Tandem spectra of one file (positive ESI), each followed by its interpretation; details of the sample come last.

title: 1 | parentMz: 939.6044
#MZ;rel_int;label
939.596;999;C56H84NaO10+ precursor
472.242;30;
935.648;29;
936.654;29;
415.179;26;C23H27O7+
661.408;25;
527.300;21;
219.175;20;C15H23O+
528.311;18;
937.623;18;
751.436;15;
416.183;15;
564.259;12;
338.182;12;
$$$$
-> Likely formula C56H84O10 ([M+Na]+, ion C56H84NaO10+). This scan alone may not settle the call. Confidence 0.74. Retention time: 713 s.
Possible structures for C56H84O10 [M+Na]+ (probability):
31% CC(C)(C)c1cc(CCC(=O)OCC(CO)(COC(=O)CCc2cc(C(C)(C)C)c(O)c(C(C)(C)C)c2)COC(=O)CCc2cc(C(C)(C)C)c(O)c(C(C)(C)C)c2)cc(C(C)(C)C)c1O
5% COCC(COC(=O)CCc1cc(C(C)C)c(O)c(C(C)(C)C)c1)(COC(=O)CCc1cc(C(C)(C)C)c(O)c(C(C)(C)C)c1)COC(=O)CCc1cc(C(C)(C)C)c(O)c(C(C)(C)C)c1
64% other

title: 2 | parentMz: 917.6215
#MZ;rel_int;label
749.427;999;C44H61O10+ loss of C12H24
471.238;972;C27H35O7+
527.300;957;C31H43O7+
415.176;922;C23H27O7+
750.428;499;
693.362;466;C40H53O10+
472.241;349;
731.416;254;C44H59O9+ loss of C12H26O
416.180;240;
528.306;230;
694.365;222;
805.488;214;C48H69O10+ loss of C8H16
675.347;195;C40H51O9+
806.490;160;
$$$$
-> Tentatively CC(C)(C)c1cc(CCC(=O)OCC(CO)(COC(=O)CCc2cc(C(C)(C)C)c(O)c(C(C)(C)C)c2)COC(=O)CCc2cc(C(C)(C)C)c(O)c(C(C)(C)C)c2)cc(C(C)(C)C)c1O (C56H84O10, [M+H]+). Confidence 0.57. Retention time: 713 s.
Possible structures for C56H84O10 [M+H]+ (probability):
57% CC(C)(C)c1cc(CCC(=O)OCC(CO)(COC(=O)CCc2cc(C(C)(C)C)c(O)c(C(C)(C)C)c2)COC(=O)CCc2cc(C(C)(C)C)c(O)c(C(C)(C)C)c2)cc(C(C)(C)C)c1O
43% other

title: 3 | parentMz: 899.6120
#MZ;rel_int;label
219.175;999;C15H23O+
899.602;834;C56H83O9+ precursor
220.178;364;
681.436;102;C41H61O8+
221.186;83;
125.094;81;
896.606;74;
259.182;73;
535.273;62;C32H39O7+
897.575;60;
897.617;60;
896.548;58;
567.242;57;
607.384;57;
$$$$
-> Tentative composition C56H83O9+. Another ion of the same compound would help confirm this. Confidence 0.56. Retention time: 713 s.

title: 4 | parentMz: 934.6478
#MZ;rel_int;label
415.177;999;C23H27O7+
934.637;730;C56H88NO10+ precursor
471.239;606;C27H35O7+
527.296;601;C31H43O7+
583.358;277;C35H51O7+
219.173;272;C15H23O+
805.484;269;C48H69O10+ loss of C8H19N
472.240;260;
619.288;243;
528.304;218;
563.239;214;
749.434;212;C44H61O10+ loss of C12H27N
750.420;200;C43H60NO10+ loss of C13H28
416.178;192;
$$$$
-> Likely formula C56H84O10 ([M+NH4]+, ion C56H88NO10+). Another ion of the same compound would help confirm this. Confidence 0.75. Retention time: 714 s.

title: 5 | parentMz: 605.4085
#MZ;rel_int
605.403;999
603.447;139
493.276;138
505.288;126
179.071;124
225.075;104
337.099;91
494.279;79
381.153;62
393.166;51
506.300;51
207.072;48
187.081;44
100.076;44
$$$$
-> Tentative composition C33H58NaO8+. This scan alone may not settle the call. Retention time: 717 s.

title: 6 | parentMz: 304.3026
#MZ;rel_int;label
304.300;999;C21H38N+ precursor
212.240;123;C14H30N+ loss of C7H8
91.057;45;
$$$$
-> Tentative composition C21H38N+. This scan alone may not settle the call. Confidence 0.88. Retention time: 726 s.

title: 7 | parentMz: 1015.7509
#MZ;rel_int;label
519.366;999;
520.368;301;
1015.737;136;C58H104NaO12+ precursor
1012.721;86;
523.478;49;
515.402;47;C31H56NaO4+
1013.661;43;
957.702;40;
408.252;39;
296.269;38;
1013.706;38;
253.112;38;
521.372;35;
407.235;34;
$$$$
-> Tentative composition C58H104NaO12+. Another ion of the same compound would help confirm this. Confidence 0.63. Retention time: 734 s.

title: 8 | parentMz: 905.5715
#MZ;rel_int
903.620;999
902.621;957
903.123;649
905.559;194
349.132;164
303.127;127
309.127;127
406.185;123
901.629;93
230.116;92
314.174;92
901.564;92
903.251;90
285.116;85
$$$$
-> Tentative composition C55H75N4O7+. What was isolated is the M+2 isotope of that ion. Retention time: 755 s.

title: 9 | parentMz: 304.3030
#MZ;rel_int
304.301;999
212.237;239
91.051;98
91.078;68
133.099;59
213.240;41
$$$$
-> Tentative composition C21H38N+. Retention time: 758 s.

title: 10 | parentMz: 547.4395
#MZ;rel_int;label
547.435;999;C34H59O5+ precursor
291.194;159;C18H27O3+
292.197;29;
545.373;29;
257.231;16;
545.454;15;
275.239;13;C19H31O+
274.257;13;
529.472;13;
159.115;13;C12H15+
293.198;12;
530.504;12;
528.479;11;
293.299;11;
$$$$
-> Tentative composition C34H59O5+. This scan alone may not settle the call. Confidence 0.69. Retention time: 759 s.
Possible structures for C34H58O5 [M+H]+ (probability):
28% COc1cc(C=CC(=O)OCCCCCCCCCCCCCCCCCCCCCCCCO)ccc1O
72% other

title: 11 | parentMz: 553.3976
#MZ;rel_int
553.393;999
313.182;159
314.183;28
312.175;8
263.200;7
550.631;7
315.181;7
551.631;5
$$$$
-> Likely formula C30H58O5S ([M+Na]+, ion C30H58NaO5S+). Confidence 0.71. Retention time: 760 s.
Possible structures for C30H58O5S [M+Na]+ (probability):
37% Didodecyl 3,3'-sulphinylbispropionate, CCCCCCCCCCCCOC(=O)CC[S+]([O-])CCC(=O)OCCCCCCCCCCCC
63% other

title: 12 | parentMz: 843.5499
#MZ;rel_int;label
565.245;999;C33H33N4O5+
503.245;861;C32H31N4O2+
843.543;411;C53H71N4O5+ precursor
566.247;399;
504.247;259;
521.253;202;C32H33N4O3+
567.247;86;
522.256;69;
505.252;52;
564.238;42;
492.208;35;
491.209;32;
523.260;26;
568.250;21;
$$$$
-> Tentative composition C53H71N4O5+. This scan alone may not settle the call. Confidence 0.61. Retention time: 771 s.
Possible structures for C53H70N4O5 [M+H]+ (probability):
21% Aristophyll-C, C=Cc1c(C)c2cc3nc(c4c5[nH]c(cc6nc(cc1[nH]2)C(C)=C6CC)c(C)c5C(=O)OC4=O)C(CCC(=O)OCC=C(C)CCCC(C)CCCC(C)CCCC(C)C)C3C
3% C=CC1=C(C)c2cc3[nH]c(c4c5[nH]c(cc6nc(cc1n2)C(C)=C6CC)c(C)c5C(=O)OC4=O)C(CCC(=O)OCC(C)=CCCC(C)CCCC(C)CCCC(C)CC)C3C
76% other

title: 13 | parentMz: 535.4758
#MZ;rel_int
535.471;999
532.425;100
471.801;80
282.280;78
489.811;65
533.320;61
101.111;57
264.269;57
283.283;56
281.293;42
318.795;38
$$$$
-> Ion formula C32H64NaO4+; adduct and structure open. Another ion of the same compound would help confirm this. Retention time: 777 s.

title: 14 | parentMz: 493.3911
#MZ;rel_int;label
493.384;999;C28H54NaO5+ precursor
381.262;190;C20H38NaO5+ loss of C8H16
325.728;87;
382.269;68;
490.409;51;
451.193;50;
489.804;46;
$$$$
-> Tentative composition C28H54NaO5+. This scan alone may not settle the call. Confidence 0.75. Retention time: 782 s.
Possible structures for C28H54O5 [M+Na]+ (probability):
13% 2-ethylhexyl 6-[6-(2-ethylhexoxy)-6-oxohexoxy]hexanoate, CCCCC(CC)COC(=O)CCCCCOCCCCCC(=O)OCC(CC)CCCC
87% other

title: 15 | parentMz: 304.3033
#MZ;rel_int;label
304.302;999;C21H38N+ precursor
212.240;265;C14H30N+ loss of C7H8
91.054;172;C7H7+
213.238;87;
$$$$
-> Tentative composition C21H38N+. Confidence 0.79. Retention time: 789 s.

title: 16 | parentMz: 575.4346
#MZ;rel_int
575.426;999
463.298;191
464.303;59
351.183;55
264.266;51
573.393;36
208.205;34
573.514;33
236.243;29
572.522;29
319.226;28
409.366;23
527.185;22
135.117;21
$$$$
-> Tentative composition C33H60NaO6+. This scan alone may not settle the call. Retention time: 794 s.

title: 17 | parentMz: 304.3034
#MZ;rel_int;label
304.300;999;C21H38N+ precursor
212.236;211;C14H30N+ loss of C7H8
91.053;127;C7H7+
213.243;75;
92.059;57;
212.058;55;
$$$$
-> Tentative composition C21H38N+. Confidence 0.79. Retention time: 820 s.

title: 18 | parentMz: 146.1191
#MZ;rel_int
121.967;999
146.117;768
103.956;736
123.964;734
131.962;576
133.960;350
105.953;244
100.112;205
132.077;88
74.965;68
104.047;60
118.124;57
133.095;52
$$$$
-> Reads as inorganic or metal-containing ion. Confidence 0.80. Retention time: 826 s.

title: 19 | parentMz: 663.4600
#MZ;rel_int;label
495.266;999;C30H40O4P+ loss of C12H24
663.452;625;C42H64O4P+ precursor
439.203;549;C26H32O4P+
496.270;276;
383.139;200;C22H24O4P+
440.205;188;
551.326;183;C34H48O4P+ loss of C8H16
607.388;175;C38H56O4P+ loss of C4H8
552.330;103;
497.273;102;
441.211;95;
608.391;95;
384.141;69;
661.469;60;
$$$$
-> Likely Tris(2,4-di-tert-butylphenyl)phosphate, CC(C)(C)c1ccc(OP(=O)(Oc2ccc(C(C)(C)C)cc2C(C)(C)C)Oc2ccc(C(C)(C)C)cc2C(C)(C)C)c(C(C)(C)C)c1 (C42H63O4P, [M+H]+). Likely class: Organic phosphoric acids and derivatives. Confidence 0.74. Retention time: 840 s.
Possible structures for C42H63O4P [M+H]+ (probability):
74% Tris(2,4-di-tert-butylphenyl)phosphate, CC(C)(C)c1ccc(OP(=O)(Oc2ccc(C(C)(C)C)cc2C(C)(C)C)Oc2ccc(C(C)(C)C)cc2C(C)(C)C)c(C(C)(C)C)c1
26% other

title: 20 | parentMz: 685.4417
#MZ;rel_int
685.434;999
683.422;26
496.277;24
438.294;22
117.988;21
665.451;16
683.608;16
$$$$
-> Tentative composition C42H63NaO4P+. Another ion of the same compound would help confirm this. Retention time: 840 s.

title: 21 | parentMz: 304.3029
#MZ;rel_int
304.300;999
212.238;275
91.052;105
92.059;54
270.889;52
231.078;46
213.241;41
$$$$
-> Ion formula C21H38N+; adduct and structure open. This scan alone may not settle the call. Retention time: 852 s.

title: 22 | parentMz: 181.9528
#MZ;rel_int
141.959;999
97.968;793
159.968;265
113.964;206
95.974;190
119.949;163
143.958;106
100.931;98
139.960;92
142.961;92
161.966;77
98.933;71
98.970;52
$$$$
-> Reads as inorganic or metal-containing ion. Confidence 0.80. Retention time: 880 s.

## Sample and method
Sample origin: Cyanobacteria
Mass spectrometer: maXis
Preparation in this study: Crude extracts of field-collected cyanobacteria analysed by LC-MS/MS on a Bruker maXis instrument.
Study design: A crude extract library of field-collected marine cyanobacteria from Panama and the Red Sea, profiled by LC-MS/MS for natural product discovery. Each run is a different field collection, with no designed comparison between groups.
Method: maXis LC-MS/MS
Material: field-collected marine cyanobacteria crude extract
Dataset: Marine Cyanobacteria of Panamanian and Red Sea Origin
